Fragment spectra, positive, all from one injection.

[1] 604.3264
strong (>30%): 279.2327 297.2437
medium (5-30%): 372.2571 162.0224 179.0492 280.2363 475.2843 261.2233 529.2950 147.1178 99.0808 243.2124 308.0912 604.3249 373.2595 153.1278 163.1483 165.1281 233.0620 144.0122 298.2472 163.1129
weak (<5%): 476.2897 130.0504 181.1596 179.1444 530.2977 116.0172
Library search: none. No formula scored well. Precursor loses C2H5NO2 to 529.2950, C5H7NO3 to 475.2843. Small ions: 163.1483 C12H19+, 163.1129 C11H15O+, 147.1178 C11H15+. RT = 302 s

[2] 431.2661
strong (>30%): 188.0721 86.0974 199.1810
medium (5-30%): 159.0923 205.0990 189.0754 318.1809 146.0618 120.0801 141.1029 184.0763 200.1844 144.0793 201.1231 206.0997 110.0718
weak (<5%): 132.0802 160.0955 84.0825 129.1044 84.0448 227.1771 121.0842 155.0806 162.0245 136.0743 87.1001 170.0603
Tentatively CCC(C)C(NC(=O)C(N)CC(C)C)C(=O)NC(Cc1c[nH]c2ccccc12)C(=O)O or a related isomer (C23H34N4O4, [M+H]+). Estimated probability 0.52. RT = 262 s.
Peak assignments: m/z 318.1809 C17H24N3O3+ (loss of C6H11NO); m/z 205.0990 C11H13N2O2+; m/z 201.1231 C9H17N2O3+; m/z 199.1810 C11H23N2O+; m/z 188.0721 C11H10NO2+; m/z 184.0763 C12H10NO+; m/z 159.0923 C10H11N2+; m/z 141.1029 C7H13N2O+; m/z 110.0718 C5H8N3+; m/z 86.0974 C5H12N+
Chance of each structure for C23H34N4O4 [M+H]+: CC(C)CC(N)C(=O)NC(CC(C)C)C(=O)NC(Cc1c[nH]c2ccccc12)C(=O)O, p=0.17; CCC(C)C(N)C(=O)NC(CC(C)C)C(=O)NC(Cc1c[nH]c2ccccc12)C(=O)O, p=0.04; CCC(C)C(NC(=O)C(N)CC(C)C)C(=O)NC(Cc1c[nH]c2ccccc12)C(=O)O, p=0.03; none of these, p=0.76

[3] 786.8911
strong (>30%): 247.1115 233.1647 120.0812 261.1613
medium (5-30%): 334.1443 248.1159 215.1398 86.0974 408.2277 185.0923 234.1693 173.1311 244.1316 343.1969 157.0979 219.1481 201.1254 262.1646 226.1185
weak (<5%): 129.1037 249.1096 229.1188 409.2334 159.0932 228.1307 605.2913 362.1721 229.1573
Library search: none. No formula scored well. Small ions: 120.0812 C8H10N+, 86.0974 C5H12N+. Commonly read as 120.0812 (phenylalanine immonium), though other structures fit. RT = 267 s

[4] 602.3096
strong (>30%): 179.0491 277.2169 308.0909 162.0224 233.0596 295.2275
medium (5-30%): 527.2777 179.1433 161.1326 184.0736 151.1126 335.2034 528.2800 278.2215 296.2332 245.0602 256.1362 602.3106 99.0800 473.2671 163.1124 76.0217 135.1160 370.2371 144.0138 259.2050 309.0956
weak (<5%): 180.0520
Ion C28H48N3O9S+, likely [M+H]+ of C28H47N3O9S; structure open. Class: Carboxylic acids and derivatives. Estimated probability 0.87. RT = 296 s.
Peak assignments: m/z 602.3106 C28H48N3O9S+ (precursor); m/z 527.2777 C26H43N2O7S+ (loss of C2H5NO2); m/z 473.2671 C26H37N2O6+ (loss of C2H11NO3S); m/z 295.2275 C18H31O3+; m/z 277.2169 C18H29O2+; m/z 256.1362 C13H22NO2S+; m/z 179.1433 C12H19O+; m/z 163.1124 C11H15O+; m/z 162.0224 C5H8NO3S+; m/z 161.1326 C12H17+; m/z 151.1126 C10H15O+; m/z 144.0138 CH6NO7+; m/z 76.0217 C2H6NS+
Chance of each structure for C28H47N3O9S [M+H]+: CCCCCC(=O)CC(C=CCCCCCCCC(=O)O)SCC(NC(=O)CCC(N)C(=O)O)C(=O)NCC(=O)O (in silico), p=0.19; none of these, p=0.81

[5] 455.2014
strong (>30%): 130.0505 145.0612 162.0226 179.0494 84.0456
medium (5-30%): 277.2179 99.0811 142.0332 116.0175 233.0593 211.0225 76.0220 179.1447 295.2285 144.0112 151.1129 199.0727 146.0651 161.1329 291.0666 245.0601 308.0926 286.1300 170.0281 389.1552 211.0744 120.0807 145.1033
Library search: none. Candidate ion formulas, none certain: C25H31N2O4S+, score 0.16. Small ions: 161.1329 C12H17+, 151.1129 C10H15O+, 145.0612 C5H9N2O3+, 130.0505 C5H8NO3+, 120.0807 C8H10N+, 99.0811 C6H11O+, 84.0456 C4H6NO+. Commonly read as 84.0456 (glutamate or glutamine fragment), though other structures fit. RT = 271 s

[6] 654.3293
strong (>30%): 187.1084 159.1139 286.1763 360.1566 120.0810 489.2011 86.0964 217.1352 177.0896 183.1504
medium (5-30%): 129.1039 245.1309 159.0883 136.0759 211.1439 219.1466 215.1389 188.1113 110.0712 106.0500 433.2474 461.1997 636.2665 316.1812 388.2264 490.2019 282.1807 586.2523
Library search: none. No formula scored well. Small ions: 120.0810 C8H10N+, 110.0712 C5H8N3+, 106.0500 C3H8NO3+, 86.0964 C5H12N+. Commonly read as 120.0810 (phenylalanine immonium), 110.0712 (histidine immonium), though other structures fit. RT = 268 s

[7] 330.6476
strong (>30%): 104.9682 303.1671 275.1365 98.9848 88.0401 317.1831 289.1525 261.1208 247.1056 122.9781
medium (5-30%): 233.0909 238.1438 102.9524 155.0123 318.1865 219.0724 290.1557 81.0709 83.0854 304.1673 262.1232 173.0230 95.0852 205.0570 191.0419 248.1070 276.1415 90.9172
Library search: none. No formula scored well. Small ions: 95.0852 C7H11+, 88.0401 C3H6NO2+, 83.0854 C6H11+, 81.0709 C6H9+. RT = 316 s

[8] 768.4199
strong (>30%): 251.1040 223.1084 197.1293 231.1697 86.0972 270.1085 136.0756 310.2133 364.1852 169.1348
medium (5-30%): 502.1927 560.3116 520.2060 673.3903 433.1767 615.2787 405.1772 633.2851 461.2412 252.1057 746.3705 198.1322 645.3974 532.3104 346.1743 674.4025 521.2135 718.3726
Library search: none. No formula scored well. Small ions: 169.1348 C9H17N2O+, 86.0972 C5H12N+. Commonly read as 86.0972 (leucine or isoleucine immonium), though other structures fit. RT = 281 s

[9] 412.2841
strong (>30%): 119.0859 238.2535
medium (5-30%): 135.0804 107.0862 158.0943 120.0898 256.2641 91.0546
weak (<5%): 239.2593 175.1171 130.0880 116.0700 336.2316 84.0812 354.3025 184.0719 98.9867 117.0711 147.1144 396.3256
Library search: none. No formula scored well. Small ions: 119.0859 C9H11+, 107.0862 C8H11+, 91.0546 C7H7+. RT = 361 s

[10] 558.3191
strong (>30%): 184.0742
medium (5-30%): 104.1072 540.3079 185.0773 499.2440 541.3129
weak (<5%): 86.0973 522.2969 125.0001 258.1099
Ion C28H49NO8P+, likely [M+H]+ of C28H48NO8P; structure open. Class: Glycerophospholipids. Estimated probability 0.90. RT = 324 s.
Peak assignments: m/z 540.3079 C28H47NO7P+ (loss of H2O); m/z 184.0742 C5H15NO4P+; m/z 104.1072 C5H14NO+; m/z 86.0973 C5H12N+

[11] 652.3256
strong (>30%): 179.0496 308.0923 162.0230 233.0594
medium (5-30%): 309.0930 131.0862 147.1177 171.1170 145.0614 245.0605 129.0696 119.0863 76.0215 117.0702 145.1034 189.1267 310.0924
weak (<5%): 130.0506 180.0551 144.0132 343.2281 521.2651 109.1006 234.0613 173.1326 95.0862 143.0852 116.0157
Ion C32H50N3O9S+, likely [M+H]+ of C32H49N3O9S; structure open. Estimated probability 0.87. RT = 311 s.
Peak assignments: m/z 521.2651 C30H37N2O6+ (loss of C2H13NO3S); m/z 343.2281 C22H31O3+; m/z 173.1326 C13H17+; m/z 171.1170 C13H15+; m/z 162.0230 C5H8NO3S+; m/z 147.1177 C11H15+; m/z 145.0614 C5H9N2O3+; m/z 143.0852 C11H11+; m/z 131.0862 C10H11+; m/z 130.0506 C5H8NO3+; m/z 129.0696 C10H9+; m/z 119.0863 C9H11+; m/z 117.0702 C9H9+; m/z 95.0862 C7H11+; m/z 76.0215 C2H6NS+
Chance of each structure for C32H49N3O9S [M+H]+: CCC=CCC=CCC(O)C(C=CC=CC=CCCCCCC(=O)O)SCC(NC(=O)CCC(N)C(=O)O)C(=O)NCC(=O)O (in silico), p=0.11; CCCCCCCc1ccc(CC=CC(SCC(NC(=O)CCC(N)C(=O)O)C(=O)NCC(=O)O)C(O)CCCC(=O)O)cc1, p=0.08; CCC=CCC(=O)CC(C=CCC=CCC=CCCCCCC(=O)O)SCC(NC(=O)CCC(N)C(=O)O)C(=O)NCC(=O)O, p=0.04; CCC=CCC=CC(CC(=O)CC=CCC=CCCCCCC(=O)O)SCC(NC(=O)CCC(N)C(=O)O)C(=O)NCC(=O)O, p=0.03; none of these, p=0.74

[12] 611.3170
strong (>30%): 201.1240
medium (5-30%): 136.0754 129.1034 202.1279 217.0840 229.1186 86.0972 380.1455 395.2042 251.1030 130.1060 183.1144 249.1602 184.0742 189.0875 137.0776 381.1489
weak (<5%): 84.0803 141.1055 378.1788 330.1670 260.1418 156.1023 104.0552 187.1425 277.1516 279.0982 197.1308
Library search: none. No formula scored well. Small ions: 129.1034 C6H13N2O+, 86.0972 C5H12N+. RT = 288 s

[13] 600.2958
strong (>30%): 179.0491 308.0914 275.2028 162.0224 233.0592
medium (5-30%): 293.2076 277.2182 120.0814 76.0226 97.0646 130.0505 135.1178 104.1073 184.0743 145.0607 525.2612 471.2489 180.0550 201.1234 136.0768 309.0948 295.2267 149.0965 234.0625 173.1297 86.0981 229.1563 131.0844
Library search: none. No formula scored well. Small ions: 145.0607 C5H9N2O3+, 136.0768 C8H10NO+, 135.1178 C10H15+, 130.0505 C5H8NO3+, 120.0814 C8H10N+, 104.1073 C5H14NO+. Commonly read as 120.0814 (phenylalanine immonium), though other structures fit. RT = 292 s

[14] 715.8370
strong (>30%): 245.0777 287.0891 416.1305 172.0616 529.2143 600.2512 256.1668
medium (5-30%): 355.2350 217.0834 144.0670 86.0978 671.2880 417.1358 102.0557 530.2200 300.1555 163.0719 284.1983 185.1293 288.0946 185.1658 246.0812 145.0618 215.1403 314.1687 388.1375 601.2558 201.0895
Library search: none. No formula scored well. Small ions: 144.0670 C6H10NO3+, 102.0557 C4H8NO2+, 86.0978 C5H12N+. Commonly read as 86.0978 (leucine or isoleucine immonium), though other structures fit. RT = 265 s

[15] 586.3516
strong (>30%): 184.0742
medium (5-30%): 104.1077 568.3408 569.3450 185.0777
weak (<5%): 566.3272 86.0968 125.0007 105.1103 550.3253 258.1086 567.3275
Ion C30H53NO8P+, likely [M+H]+ of C30H52NO8P; structure open. Class: Glycerophospholipids. Estimated probability 0.89. RT = 343 s.
Peak assignments: m/z 568.3408 C30H51NO7P+ (loss of H2O); m/z 184.0742 C5H15NO4P+; m/z 104.1077 C5H14NO+

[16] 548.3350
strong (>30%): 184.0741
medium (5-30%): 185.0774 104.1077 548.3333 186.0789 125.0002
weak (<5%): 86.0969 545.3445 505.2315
Ion formula probably C27H51NO8P+. RT = 374 s.
Peak assignments: m/z 548.3333 C27H51NO8P+ (precursor); m/z 184.0741 C5H15NO4P+; m/z 125.0002 C2H6O4P+; m/z 104.1077 C5H14NO+

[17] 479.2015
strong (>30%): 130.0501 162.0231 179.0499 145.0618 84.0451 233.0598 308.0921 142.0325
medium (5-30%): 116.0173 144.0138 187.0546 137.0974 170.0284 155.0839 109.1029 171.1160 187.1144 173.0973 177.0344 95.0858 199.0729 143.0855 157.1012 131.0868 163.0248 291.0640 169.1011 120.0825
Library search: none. No formula scored well. Small ions: 157.1012 C12H13+, 143.0855 C11H11+, 137.0974 C9H13O+, 131.0868 C10H11+, 130.0501 C5H8NO3+, 95.0858 C7H11+, 84.0451 C4H6NO+. Commonly read as 84.0451 (glutamate or glutamine fragment), though other structures fit. RT = 281 s

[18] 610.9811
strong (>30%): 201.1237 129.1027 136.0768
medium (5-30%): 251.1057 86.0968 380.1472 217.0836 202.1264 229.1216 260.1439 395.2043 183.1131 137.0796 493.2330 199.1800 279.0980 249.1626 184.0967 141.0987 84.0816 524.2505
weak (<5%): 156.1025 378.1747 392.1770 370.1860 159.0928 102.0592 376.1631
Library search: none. No formula scored well. Small ions: 136.0768 C8H10NO+, 86.0968 C5H12N+, 84.0816 C5H10N+. Commonly read as 136.0768 (tyrosine immonium), though other structures fit. RT = 289 s

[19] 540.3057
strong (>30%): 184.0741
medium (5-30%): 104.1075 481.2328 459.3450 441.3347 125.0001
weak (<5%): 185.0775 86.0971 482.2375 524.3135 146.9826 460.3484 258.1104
Ion formula probably C26H48NNaO7P+. Estimated probability 0.63. RT = 362 s.
Peak assignments: m/z 481.2328 C23H39NaO7P+ (loss of C3H9N); m/z 104.1075 C5H14NO+; m/z 86.0971 C5H12N+

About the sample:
Source: Kyphosus
Acquired on: maXis
Method: polar C18, ESI positive, DDA, maXis HD
Gut section: pyloric caeca
Extract: 50% MeOH/H2O
Material: gut digesta
Dataset: Fishgut Samples from Kona June 2019
Repository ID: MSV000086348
